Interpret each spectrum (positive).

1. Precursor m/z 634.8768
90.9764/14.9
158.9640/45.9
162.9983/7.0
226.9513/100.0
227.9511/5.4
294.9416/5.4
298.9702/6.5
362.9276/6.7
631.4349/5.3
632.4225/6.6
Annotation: Likely inorganic or metal-containing ion. It comes off at 716 s.

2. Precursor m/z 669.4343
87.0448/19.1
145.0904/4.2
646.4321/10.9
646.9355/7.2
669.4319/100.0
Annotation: Best ion formula, uncertain: C40H61O8+. A better scan would help confirm this. It comes off at 575 s.

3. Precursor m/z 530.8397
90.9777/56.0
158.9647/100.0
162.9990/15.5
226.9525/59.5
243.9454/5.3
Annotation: Probably not a sample metabolite as such: salt cluster ion, C5H9O12Cl2Na7K+. It comes off at 725 s.

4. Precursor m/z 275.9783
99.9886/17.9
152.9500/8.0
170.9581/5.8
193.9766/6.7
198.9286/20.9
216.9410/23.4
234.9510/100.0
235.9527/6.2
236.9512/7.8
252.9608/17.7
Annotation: Likely inorganic or metal-containing ion. It comes off at 283 s.

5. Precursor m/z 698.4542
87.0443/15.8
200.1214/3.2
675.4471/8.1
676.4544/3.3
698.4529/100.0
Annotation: Likely siloxane background ion. A better scan would help confirm this. It comes off at 587 s.

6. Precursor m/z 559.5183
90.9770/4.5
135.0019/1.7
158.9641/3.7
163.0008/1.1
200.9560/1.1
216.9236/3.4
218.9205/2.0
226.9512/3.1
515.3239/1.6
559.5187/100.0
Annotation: Ion formula C34H68N2NaO2+; adduct and structure open. This ion alone may not settle the call. It comes off at 706 s.

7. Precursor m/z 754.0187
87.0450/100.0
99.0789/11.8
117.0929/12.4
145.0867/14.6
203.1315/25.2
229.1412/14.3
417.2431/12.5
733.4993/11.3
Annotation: Not annotated. It comes off at 605 s.

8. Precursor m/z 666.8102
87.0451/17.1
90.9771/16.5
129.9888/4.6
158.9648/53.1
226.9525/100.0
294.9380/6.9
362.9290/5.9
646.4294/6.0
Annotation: Likely inorganic or metal-containing ion. It comes off at 698 s.

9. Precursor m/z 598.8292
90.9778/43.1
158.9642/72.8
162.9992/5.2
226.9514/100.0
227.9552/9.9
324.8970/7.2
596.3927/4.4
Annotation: Likely inorganic or metal-containing ion. It comes off at 719 s.

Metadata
Instrument: maXis
Study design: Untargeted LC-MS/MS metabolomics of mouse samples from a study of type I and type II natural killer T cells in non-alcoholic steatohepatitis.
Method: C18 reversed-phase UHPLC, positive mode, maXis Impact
Run type: blank
Title: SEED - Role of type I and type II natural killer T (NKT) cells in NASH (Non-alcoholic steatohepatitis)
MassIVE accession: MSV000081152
